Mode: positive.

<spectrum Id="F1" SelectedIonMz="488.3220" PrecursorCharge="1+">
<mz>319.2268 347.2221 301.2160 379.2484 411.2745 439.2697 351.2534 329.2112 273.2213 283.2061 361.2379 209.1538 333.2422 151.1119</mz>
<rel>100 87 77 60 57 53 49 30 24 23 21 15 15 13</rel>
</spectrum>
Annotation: C25H46NO8+; most likely C25H42O8 as [M+NH4]+. No structure assigned. Some main peaks are unassigned, so the spectrum may be mixed. It comes off at 630 s.

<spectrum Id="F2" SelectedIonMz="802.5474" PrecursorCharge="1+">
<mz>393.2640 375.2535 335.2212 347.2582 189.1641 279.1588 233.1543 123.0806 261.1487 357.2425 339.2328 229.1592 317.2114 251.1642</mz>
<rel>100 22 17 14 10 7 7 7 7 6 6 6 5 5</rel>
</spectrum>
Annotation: Ion formula probably C46H76NO10+. This ion alone may not settle the call. It comes off at 631 s.
Fragment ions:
  123.0806 = C8H11O+
  189.1641 = C14H21+
  229.1592 = C16H21O+
  233.1543 = C15H21O2+
  251.1642 = C15H23O3+
  261.1487 = C16H21O3+
  279.1588 = C16H23O4+
  317.2114 = C20H29O3+
  335.2212 = C20H31O4+
  339.2328 = C23H31O2+
  347.2582 = C22H35O3+
  357.2425 = C23H33O3+
  375.2535 = C23H35O4+
  393.2640 = C23H37O5+

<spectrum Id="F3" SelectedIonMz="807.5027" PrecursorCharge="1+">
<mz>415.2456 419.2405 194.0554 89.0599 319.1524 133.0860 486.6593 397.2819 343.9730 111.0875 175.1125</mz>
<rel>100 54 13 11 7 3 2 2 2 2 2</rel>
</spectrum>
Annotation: Ion formula probably C46H72NaO10+. It comes off at 631 s.
Fragment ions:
  319.1524 = C16H24NaO5+
  415.2456 = C23H36NaO5+
  419.2405 = C22H36NaO6+

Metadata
Source given for the study: environmental samples
Mass spectrometer: Q Exactive
Setting: coral reef, Moorea
Material: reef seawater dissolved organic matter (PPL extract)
Extract: solid-phase extraction (PPL)
Title: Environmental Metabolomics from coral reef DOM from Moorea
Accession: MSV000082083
